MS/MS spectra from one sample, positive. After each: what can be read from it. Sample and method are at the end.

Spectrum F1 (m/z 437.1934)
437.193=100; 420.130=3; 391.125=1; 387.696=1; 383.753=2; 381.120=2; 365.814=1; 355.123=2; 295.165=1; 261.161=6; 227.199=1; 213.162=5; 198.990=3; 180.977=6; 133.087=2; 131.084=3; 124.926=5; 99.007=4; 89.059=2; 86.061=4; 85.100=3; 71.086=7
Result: Best ion formula, uncertain: C24H30NaO6+. A better scan would help confirm this. Retention time: 236 s.

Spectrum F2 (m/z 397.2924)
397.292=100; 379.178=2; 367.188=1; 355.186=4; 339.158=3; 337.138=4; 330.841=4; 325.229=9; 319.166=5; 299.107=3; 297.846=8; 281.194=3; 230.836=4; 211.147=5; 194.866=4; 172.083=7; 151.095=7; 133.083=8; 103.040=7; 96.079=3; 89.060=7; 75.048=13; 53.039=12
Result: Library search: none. No formula scored well. Low-mass fragments fit 103.040 C4H7O3+, 89.060 C4H9O2+, 53.039 C4H5+. Commonly read as 89.060 (polyethylene glycol unit), though other structures fit. Retention time: 205 s.

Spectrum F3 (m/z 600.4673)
600.466=25 C30H66NO10+ (precursor); 584.449=3; 506.191=6; 476.149=8; 417.257=6; 416.253=36; 415.255=68 C18H39O10+; 327.247=4; 327.203=4; 323.105=13; 320.185=6; 309.190=3; 301.269=7; 283.170=2; 257.246=16 C16H33O2+; 221.134=8; 177.113=30 C8H17O4+; 143.069=5 C7H11O3+; 134.089=10; 133.085=100 C6H13O3+; 131.070=11 C6H11O3+; 100.119=11; 89.060=78 C4H9O2+; 87.044=26 C4H7O2+; 59.051=17
Result: Tentatively Polidocanol, CCCCCCCCCCCCOCCOCCOCCOCCOCCOCCOCCOCCOCCO or a related isomer (C30H62O10, [M+NH4]+). Class: Organooxygen compounds. Retention time: 258 s.
Chance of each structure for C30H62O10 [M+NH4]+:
Polidocanol, CCCCCCCCCCCCOCCOCCOCCOCCOCCOCCOCCOCCOCCO 0.70
something else 0.30

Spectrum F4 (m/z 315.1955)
315.197=23 C20H27O3+ (precursor); 300.842=7; 271.207=35 C19H27O+ (CO2 lost); 270.197=15 C19H26O+•; 269.191=8 C19H25O+ (CH2O2 lost); 245.218=9; 243.206=14; 241.832=10; 235.130=7; 227.145=17; 199.146=11; 199.113=7; 193.119=11; 189.124=12; 188.114=23; 187.111=100 C13H15O+; 186.133=12; 177.113=9; 175.112=8 C12H15O+; 171.108=8; 163.112=13 C11H15O+; 149.095=9; 147.116=9 C11H15+; 129.071=12 C10H9+; 122.079=8; 81.070=15 C6H9+; 69.071=7 C5H9+; 58.066=23
Result: [M+H]+ of C20H26O3; probably CC(C)c1ccc2c(c1)C(=O)CC1C(C)(C(=O)O)CCCC21C or a near isomer. Class: Prenol lipids. Retention time: 194 s.
Chance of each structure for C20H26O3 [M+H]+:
CC(C)c1ccc2c(c1)C(=O)CC1C(C)(C(=O)O)CCCC21C 0.43
something else 0.57

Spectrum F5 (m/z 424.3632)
408.216=13; 389.306=6; 387.211=3; 386.213=4; 379.712=21; 340.118=16; 339.120=4; 325.127=8; 324.117=3; 315.341=5; 309.130=16; 300.076=7; 276.137=6; 251.067=7; 240.081=8; 239.148=61 C10H23O6+; 196.129=4; 195.123=5 C8H19O5+; 180.978=4; 178.116=9; 177.113=8; 133.086=50; 98.989=14; 97.101=18 C7H13+; 89.059=100; 85.101=13 C6H13+; 57.069=21
Result: [M+NH4]+ of C22H46O6; probably Laureth-5, CCCCCCCCCCCCOCCOCCOCCOCCOCCO or a near isomer. Class: Organooxygen compounds. Retention time: 273 s.
Chance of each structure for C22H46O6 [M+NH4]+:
Laureth-5, CCCCCCCCCCCCOCCOCCOCCOCCOCCO 0.43
CCCCCCOCCOCCOCCOCCOCCOCCCCCC 0.09
CCCCCCCC(C)CCCOCCOCCOCCOCCOCCO 0.04
something else 0.44

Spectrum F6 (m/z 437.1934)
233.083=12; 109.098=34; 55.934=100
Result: Best ion formula, uncertain: C24H30NaO6+. Some main peaks are unassigned, so the spectrum may be mixed. Retention time: 177 s.

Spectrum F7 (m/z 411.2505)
411.252=4 C24H36NaO4+ (precursor); 352.143=4; 349.754=3; 326.132=8; 308.120=20; 303.153=9; 284.143=3; 282.067=3; 211.091=7; 200.091=11; 196.074=7; 171.994=3; 135.081=13 C9H11O+; 133.083=15; 127.037=8 C4H8NaO3+; 121.068=8; 119.085=100 C9H11+; 90.062=10; 89.058=12
Result: Best ion formula, uncertain: C24H36NaO4+. A better scan would help confirm this. Retention time: 224 s.

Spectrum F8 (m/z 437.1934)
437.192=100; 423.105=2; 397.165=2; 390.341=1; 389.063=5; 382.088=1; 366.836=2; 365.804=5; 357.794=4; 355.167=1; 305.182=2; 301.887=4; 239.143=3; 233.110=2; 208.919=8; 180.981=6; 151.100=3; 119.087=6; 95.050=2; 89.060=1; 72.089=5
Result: Best ion formula, uncertain: C24H30NaO6+. A better scan would help confirm this. Retention time: 208 s.

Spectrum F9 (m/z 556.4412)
556.444=7 C28H62NO9+ (precursor); 539.413=5 C28H59O9+ (NH3 lost); 511.766=3; 485.055=4; 427.225=2; 372.233=8; 371.226=69 C16H35O9+; 327.201=3; 309.185=5; 287.181=7; 239.146=6; 222.138=3; 221.136=9; 180.118=9; 177.111=44; 143.069=4; 134.089=10; 133.085=100 C6H13O3+; 90.062=11; 89.059=59 C4H9O2+; 86.104=6; 57.070=6 C4H9+
Result: [M+NH4]+ of C28H58O9; probably Octaethylene glycol monododecyl ether, CCCCCCCCCCCCOCCOCCOCCOCCOCCOCCOCCOCCO or a near isomer. A better scan would help confirm this. Retention time: 263 s.
Chance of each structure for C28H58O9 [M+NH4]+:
Octaethylene glycol monododecyl ether, CCCCCCCCCCCCOCCOCCOCCOCCOCCOCCOCCOCCO 0.74
something else 0.26

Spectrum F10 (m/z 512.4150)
495.385=3; 471.142=4; 470.074=3; 451.779=4; 379.184=6; 328.205=5; 327.201=53 C14H31O8+; 283.171=7; 258.253=5; 220.126=6; 196.123=7; 177.110=33; 169.194=3; 133.086=61 C6H13O3+; 100.115=4; 91.074=3; 90.062=6; 89.060=100 C4H9O2+; 85.101=12 C6H13+
Result: Likely formula C26H54O8 ([M+NH4]+, ion C26H58NO8+). A better scan would help confirm this. Retention time: 265 s.
Chance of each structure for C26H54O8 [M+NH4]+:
Dodecylheptaglycol, CCCCCCCCCCCCOCCOCCOCCOCCOCCOCCOCCO 0.41
CCCCCCOCCOCCOCCOCCOCCOCCOCCOCCCCCC 0.03
something else 0.56

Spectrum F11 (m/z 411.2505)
394.164=5; 373.165=4; 354.753=4; 354.122=3; 331.045=5; 311.107=9; 277.074=8; 193.913=9; 177.114=4; 169.827=3; 135.082=8; 133.065=14 C9H9O+; 129.054=7 C6H9O3+; 119.085=100 C9H11+; 91.054=6 C7H7+; 89.059=3; 55.020=2
Result: Best ion formula, uncertain: C24H36NaO4+. A better scan would help confirm this. Retention time: 251 s.

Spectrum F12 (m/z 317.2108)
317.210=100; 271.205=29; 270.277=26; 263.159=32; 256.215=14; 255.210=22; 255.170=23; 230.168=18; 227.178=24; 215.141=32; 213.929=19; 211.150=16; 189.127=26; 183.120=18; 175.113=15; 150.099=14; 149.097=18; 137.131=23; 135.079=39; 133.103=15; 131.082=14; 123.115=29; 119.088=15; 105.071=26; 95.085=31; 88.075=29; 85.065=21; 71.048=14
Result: Ion formula C20H29O3+; adduct and structure open. Retention time: 256 s.

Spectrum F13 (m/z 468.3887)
451.364=2; 405.262=2; 400.131=4; 362.125=2; 327.159=3; 285.175=3; 283.176=44 C12H27O7+; 257.245=4; 221.140=10; 195.122=14 C8H19O5+; 177.112=35; 155.008=10; 134.088=11; 133.086=50; 113.131=10; 89.060=100; 85.007=4; 67.015=3
Result: Likely formula C24H50O7 ([M+NH4]+, ion C24H54NO7+). Class: Organooxygen compounds. Retention time: 269 s.
Chance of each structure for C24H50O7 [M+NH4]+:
Hexaethylene glycol monododecyl ether, CCCCCCCCCCCCOCCOCCOCCOCCOCCOCCO 0.38
CCCCCCCCCCC(C)OCCOCCOCCOCCOCCOCCO (in silico) 0.05
something else 0.57

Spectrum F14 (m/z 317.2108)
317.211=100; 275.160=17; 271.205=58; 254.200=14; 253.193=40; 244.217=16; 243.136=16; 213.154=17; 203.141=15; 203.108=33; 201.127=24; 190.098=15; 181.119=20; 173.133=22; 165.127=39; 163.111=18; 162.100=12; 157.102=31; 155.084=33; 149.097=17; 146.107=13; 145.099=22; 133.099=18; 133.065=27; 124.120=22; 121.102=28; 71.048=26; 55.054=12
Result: Likely formula C20H28O3 ([M+H]+, ion C20H29O3+). Retention time: 192 s.

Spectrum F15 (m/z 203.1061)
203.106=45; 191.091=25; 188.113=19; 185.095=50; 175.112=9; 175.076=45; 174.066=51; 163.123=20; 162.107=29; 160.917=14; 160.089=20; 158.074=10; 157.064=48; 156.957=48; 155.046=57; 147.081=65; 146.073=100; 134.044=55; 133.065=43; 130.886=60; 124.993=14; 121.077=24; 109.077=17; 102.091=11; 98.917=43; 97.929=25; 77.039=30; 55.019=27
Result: Best ion formula, uncertain: C13H15O2+. Retention time: 218 s.

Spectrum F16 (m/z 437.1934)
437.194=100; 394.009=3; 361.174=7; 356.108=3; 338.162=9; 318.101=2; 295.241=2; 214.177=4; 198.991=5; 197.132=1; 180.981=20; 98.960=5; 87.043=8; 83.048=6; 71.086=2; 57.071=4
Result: Best ion formula, uncertain: C24H30NaO6+. A better scan would help confirm this. Retention time: 275 s.

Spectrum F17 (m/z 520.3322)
503.307=9 C22H47O12+ (NH3 lost); 503.168=8; 475.126=26; 474.081=9; 460.284=23; 418.770=34; 338.967=28; 325.275=2; 309.191=25; 177.113=73 C8H17O4+ from *CCOCCOCCOCCO; 133.085=100 C6H13O3+ from *CCOCCOCCO; 90.062=37; 89.059=88 C4H9O2+ from *CCOCCO
Result: Likely undecaethylene glycol, OCCOCCOCCOCCOCCOCCOCCOCCOCCOCCOCCO (C22H46O12, [M+NH4]+). Retention time: 178 s.
Chance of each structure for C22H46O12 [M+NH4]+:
undecaethylene glycol, OCCOCCOCCOCCOCCOCCOCCOCCOCCOCCOCCO 0.87
CCOC(O)COCCOCCOCCOCCOCCOCCOCCOCCOCCO 0.04
something else 0.09

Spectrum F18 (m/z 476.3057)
460.288=20; 459.273=7; 431.077=12; 417.853=7; 417.761=13; 394.183=14; 309.209=8; 295.047=32; 177.114=40 C11H15NO+•; 133.086=10 C6H13O3+; 103.118=6; 101.072=8; 89.060=100 C4H9O2+; 87.043=38 C4H7O2+
Result: Best ion formula, uncertain: C20H46NO11+. Retention time: 173 s.

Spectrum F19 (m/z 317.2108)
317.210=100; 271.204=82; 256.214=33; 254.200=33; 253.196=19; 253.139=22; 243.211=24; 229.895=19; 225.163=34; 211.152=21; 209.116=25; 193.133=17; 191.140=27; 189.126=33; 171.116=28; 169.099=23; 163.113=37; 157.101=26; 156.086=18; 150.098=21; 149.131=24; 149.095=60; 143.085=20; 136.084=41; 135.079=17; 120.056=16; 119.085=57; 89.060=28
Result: Ion formula C20H29O3+; adduct and structure open. Retention time: 231 s.

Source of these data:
Sample origin: Tunicata
MS platform: 6545 Q-TOF LC/MS
Preparation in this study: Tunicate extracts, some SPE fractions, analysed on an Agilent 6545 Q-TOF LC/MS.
Method: Agilent 6545 Q-TOF LC/MS
Material: tunicate
Project: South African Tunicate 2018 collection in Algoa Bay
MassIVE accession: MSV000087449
